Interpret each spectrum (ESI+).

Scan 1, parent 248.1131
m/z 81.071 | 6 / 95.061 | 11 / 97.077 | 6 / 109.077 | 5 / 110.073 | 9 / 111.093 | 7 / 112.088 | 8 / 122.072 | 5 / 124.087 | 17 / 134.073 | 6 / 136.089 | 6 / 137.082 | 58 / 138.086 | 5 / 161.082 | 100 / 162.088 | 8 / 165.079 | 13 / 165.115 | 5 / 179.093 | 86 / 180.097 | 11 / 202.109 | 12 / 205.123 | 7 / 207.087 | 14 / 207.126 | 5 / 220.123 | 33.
Losses from the precursor: CH2O2 to 202.109. Tentative formulas, best first: C10H18NO6+ (60% of fragment height). The first would be C10H17NO6 as [M+H]+. Assuming C10H18NO6+: assigned ions: 207.087 C8H15O6+, 202.109 C9H16NO4+, 179.093 C7H15O5+, 161.082 C7H13O4+, 137.082 C5H13O4+. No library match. Observed at 6.7 min.

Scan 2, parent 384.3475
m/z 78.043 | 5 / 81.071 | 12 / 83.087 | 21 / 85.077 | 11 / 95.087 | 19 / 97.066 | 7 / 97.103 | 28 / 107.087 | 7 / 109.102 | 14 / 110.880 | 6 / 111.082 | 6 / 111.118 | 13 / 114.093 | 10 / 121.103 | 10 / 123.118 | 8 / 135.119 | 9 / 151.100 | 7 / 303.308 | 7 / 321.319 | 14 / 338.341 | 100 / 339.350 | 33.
Ion formula C23H46NO3+; adduct and structure open. This scan alone may not settle the call. Observed at 6.7 min.

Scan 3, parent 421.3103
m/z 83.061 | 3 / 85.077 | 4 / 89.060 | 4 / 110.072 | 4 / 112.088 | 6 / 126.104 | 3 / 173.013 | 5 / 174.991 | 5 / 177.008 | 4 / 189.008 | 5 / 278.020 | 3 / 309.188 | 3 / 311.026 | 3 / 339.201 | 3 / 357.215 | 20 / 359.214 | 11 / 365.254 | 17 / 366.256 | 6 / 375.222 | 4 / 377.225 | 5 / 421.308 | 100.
By mass alone: 112.088 C5H10N3+, 89.060 C4H9O2+, 83.061 C4H7N2+. No confident formula. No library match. Observed at 6.7 min.

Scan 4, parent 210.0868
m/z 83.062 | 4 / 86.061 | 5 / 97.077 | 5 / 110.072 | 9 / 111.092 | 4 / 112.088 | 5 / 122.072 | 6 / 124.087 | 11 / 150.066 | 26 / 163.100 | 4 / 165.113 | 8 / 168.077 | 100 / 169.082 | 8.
Tentative composition C9H12N3O3+. Estimated probability 0.85. Observed at 6.5 min.
Fragment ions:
  168.077 C7H10N3O2+ (loss of C2H2O)
  150.066 C7H8N3O+ (loss of C2H4O2)
  124.087 C6H10N3+ (loss of C3H2O3)
  122.072 C6H8N3+ (loss of C3H4O3)
  112.088 C5H10N3+ (loss of C4H2O3)
  111.092 C6H11N2+ (loss of C3HNO3)
  110.072 C5H8N3+
  97.077 C5H9N2+
  86.061 C4H8NO+
  83.062 C4H7N2+

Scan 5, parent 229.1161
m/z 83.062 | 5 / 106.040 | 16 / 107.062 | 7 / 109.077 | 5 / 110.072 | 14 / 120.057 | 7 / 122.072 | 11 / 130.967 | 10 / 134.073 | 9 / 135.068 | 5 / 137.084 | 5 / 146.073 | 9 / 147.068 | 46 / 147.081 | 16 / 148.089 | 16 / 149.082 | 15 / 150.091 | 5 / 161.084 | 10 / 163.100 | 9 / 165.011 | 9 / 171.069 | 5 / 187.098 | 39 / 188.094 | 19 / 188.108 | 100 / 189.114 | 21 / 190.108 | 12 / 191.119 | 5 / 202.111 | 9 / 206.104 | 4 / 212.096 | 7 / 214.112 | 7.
By mass alone: 122.072 C6H8N3+, 110.072 C5H8N3+, 106.040 C5H4N3+. No confident formula. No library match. Observed at 6.4 min.

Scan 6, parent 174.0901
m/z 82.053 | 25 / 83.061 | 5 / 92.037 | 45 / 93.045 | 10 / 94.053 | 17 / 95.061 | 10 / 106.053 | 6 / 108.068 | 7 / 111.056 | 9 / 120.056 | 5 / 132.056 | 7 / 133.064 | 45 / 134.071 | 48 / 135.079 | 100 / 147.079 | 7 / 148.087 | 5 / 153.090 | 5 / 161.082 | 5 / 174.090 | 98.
By mass alone: 134.071 C7H8N3+, 132.056 C7H6N3+. No confident formula. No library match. Observed at 6.6 min.

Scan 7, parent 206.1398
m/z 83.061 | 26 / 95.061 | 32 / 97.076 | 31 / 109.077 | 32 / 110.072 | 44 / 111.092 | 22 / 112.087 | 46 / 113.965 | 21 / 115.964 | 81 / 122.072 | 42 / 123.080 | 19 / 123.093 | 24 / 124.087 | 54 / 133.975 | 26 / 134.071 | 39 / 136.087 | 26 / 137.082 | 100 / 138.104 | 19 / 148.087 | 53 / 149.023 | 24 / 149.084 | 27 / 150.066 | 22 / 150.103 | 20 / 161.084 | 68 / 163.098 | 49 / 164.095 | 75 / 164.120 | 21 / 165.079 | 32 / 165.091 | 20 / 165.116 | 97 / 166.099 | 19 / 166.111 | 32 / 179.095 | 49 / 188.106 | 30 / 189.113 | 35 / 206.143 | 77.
Losses from the precursor: NH3 to 189.113. By mass alone: 150.103 C8H12N3+, 134.071 C7H8N3+, 124.087 C6H10N3+, 122.072 C6H8N3+, 112.087 C5H10N3+, 111.092 C6H11N2+, 110.072 C5H8N3+, 109.077 C6H9N2+, 97.076 C5H9N2+, 95.061 C5H7N2+, 83.061 C4H7N2+. No confident formula. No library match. Observed at 6.4 min.

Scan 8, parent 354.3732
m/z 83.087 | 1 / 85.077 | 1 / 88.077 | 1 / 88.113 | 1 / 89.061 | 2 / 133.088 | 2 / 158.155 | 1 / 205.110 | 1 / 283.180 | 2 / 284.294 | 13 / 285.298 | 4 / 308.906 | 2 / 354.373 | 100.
Ion formula C23H48NO+; adduct and structure open. Observed at 6.4 min.

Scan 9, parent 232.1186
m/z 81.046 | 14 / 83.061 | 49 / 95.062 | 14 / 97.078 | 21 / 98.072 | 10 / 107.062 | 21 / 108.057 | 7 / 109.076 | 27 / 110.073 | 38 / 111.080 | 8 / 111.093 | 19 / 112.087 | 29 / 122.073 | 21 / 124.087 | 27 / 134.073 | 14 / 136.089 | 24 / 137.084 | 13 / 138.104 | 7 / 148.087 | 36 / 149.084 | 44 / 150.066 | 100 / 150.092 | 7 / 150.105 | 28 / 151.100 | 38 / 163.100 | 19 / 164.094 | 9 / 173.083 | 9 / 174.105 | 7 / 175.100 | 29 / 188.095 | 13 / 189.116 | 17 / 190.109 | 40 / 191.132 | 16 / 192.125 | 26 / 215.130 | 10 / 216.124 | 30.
Tentative composition C11H14N5O+. Another ion of the same compound would help confirm this. Estimated probability 0.80. Observed at 6.5 min.
Fragment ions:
  190.109 C9H12N5+ (loss of C2H2O)
  173.083 C9H9N4+ (loss of C2H5NO)
  164.094 C7H10N5+ (loss of C4H4O)
  151.100 C9H13NO+•
  150.066 C7H8N3O+ (loss of C4H6N2)
  149.084 C9H11NO+•
  148.087 C8H10N3+ (loss of C3H4N2O)
  138.104 C7H12N3+ (loss of C4H2N2O)
  124.087 C6H10N3+
  112.087 C5H10N3+
  109.076 C6H9N2+
  108.057 C5H6N3+
  98.072 C4H8N3+
  83.061 C4H7N2+

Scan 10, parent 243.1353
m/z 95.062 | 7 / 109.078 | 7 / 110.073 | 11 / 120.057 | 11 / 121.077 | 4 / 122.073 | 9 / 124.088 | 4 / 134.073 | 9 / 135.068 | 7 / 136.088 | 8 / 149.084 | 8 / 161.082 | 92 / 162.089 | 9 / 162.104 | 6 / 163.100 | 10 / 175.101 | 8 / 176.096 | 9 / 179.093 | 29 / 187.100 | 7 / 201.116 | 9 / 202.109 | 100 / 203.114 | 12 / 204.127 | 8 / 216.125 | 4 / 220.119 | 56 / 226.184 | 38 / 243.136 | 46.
Ion formula C12H15N6+; adduct and structure open. Another ion of the same compound would help confirm this. Observed at 6.5 min.

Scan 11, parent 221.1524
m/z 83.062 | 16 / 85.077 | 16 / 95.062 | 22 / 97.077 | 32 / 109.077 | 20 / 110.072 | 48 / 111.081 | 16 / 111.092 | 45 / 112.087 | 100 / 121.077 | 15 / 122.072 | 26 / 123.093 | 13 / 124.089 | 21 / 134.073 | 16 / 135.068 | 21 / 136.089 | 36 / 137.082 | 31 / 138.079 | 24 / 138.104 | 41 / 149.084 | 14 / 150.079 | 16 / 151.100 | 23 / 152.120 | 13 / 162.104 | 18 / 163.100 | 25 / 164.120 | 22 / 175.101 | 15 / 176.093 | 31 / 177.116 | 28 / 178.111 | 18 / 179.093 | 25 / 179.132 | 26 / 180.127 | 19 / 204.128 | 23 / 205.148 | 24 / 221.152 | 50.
Losses from the precursor: NH3 to 204.128. By mass alone: 122.072 C6H8N3+, 112.087 C5H10N3+, 111.081 C7H11O+, 110.072 C5H8N3+. No confident formula. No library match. Observed at 6.6 min.

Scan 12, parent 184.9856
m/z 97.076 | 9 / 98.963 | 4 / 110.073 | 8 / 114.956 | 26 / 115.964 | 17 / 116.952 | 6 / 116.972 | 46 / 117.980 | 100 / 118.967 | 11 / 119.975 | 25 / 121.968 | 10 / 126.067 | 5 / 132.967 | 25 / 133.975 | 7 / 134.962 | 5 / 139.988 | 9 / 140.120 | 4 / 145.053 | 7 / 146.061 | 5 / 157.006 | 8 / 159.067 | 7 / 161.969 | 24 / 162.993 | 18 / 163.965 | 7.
Reads as inorganic or metal-containing ion. Estimated probability 0.80. Observed at 6.7 min.

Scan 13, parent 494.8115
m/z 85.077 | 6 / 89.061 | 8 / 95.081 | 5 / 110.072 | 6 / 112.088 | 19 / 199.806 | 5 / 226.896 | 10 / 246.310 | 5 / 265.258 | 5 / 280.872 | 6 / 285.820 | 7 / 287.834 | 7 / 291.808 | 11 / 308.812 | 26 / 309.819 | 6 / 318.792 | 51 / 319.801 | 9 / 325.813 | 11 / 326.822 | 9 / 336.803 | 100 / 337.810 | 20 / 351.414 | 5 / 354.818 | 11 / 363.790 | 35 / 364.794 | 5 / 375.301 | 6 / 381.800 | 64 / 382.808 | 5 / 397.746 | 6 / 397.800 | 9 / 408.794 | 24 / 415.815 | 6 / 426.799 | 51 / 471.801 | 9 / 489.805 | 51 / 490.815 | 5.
Reads as inorganic or metal-containing ion. Estimated probability 0.80. Observed at 6.6 min.

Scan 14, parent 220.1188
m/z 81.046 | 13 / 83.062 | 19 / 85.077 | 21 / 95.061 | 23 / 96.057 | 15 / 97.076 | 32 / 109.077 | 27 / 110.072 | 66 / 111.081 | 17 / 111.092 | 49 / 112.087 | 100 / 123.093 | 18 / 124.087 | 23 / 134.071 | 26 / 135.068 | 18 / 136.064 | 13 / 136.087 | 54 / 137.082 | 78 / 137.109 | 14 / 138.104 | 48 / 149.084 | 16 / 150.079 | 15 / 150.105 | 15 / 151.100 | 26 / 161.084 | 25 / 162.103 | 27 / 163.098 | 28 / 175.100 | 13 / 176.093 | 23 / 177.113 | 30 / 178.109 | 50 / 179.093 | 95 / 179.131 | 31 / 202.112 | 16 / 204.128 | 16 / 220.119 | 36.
Tentative composition C10H14N5O+. Estimated probability 0.69. Observed at 6.5 min.
Fragment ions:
  220.119 precursor
  178.109 C8H12N5+ (loss of C2H2O)
  176.093 C8H10N5+ (loss of C2H4O)
  175.100 C9H11N4+ (loss of CH3NO)
  163.098 C8H11N4+ (loss of C2H3NO)
  162.103 C9H12N3+ (loss of CH2N2O)
  150.079 C8H10N2O+•
  137.109 C8H13N2+ (loss of C2HN3O)
  137.082 C6H9N4+ (loss of C4H5NO)
  136.087 C7H10N3+ (loss of C3H4N2O)
  136.064 C7H8N2O+•
  135.068 C6H7N4+ (loss of C4H7NO)
  134.071 C7H8N3+ (loss of C3H6N2O)
  124.087 C6H10N3+ (loss of C4H4N2O)
  112.087 C5H10N3+
  111.092 C6H11N2+
  111.081 C7H11O+
  110.072 C5H8N3+
  109.077 C6H9N2+
  97.076 C5H9N2+
  95.061 C5H7N2+
  85.077 C4H9N2+
  83.062 C4H7N2+
  81.046 C4H5N2+

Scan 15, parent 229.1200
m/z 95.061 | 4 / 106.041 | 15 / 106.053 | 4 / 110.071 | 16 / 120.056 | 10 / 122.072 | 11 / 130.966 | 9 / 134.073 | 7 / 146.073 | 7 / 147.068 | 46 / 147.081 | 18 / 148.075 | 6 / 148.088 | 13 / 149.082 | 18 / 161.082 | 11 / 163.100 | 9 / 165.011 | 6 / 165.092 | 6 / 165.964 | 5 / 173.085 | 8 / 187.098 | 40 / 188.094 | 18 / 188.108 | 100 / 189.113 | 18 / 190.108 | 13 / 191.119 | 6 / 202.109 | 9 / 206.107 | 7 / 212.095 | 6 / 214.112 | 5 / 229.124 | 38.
Tentative composition C11H13N6+. The call may need more than this one scan. Estimated probability 0.68. Observed at 6.7 min.
Fragment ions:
  202.109 C10H12N5+ (loss of HCN)
  188.094 C9H10N5+ (loss of C2H3N)
  187.098 C10H11N4+ (loss of CH2N2)
  161.082 C8H9N4+ (loss of C3H4N2)
  149.082 C7H9N4+ (loss of C4H4N2)
  148.088 C8H10N3+ (loss of C3H3N3)
  147.081 C8H9N3+•
  147.068 C7H7N4+ (loss of C4H6N2)
  146.073 C8H8N3+ (loss of C3H5N3)
  122.072 C6H8N3+
  120.056 C6H6N3+
  110.071 C5H8N3+
  106.041 C5H4N3+
  95.061 C5H7N2+

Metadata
Sample origin: Homo sapiens
Acquired on: Q Exactive
Preparation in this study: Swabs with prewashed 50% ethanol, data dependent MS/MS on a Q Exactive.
Extract: 50% ethanol swab
Material: skin or object surface swab
Dataset: MS Group 4 Person 4.1 through 4.4
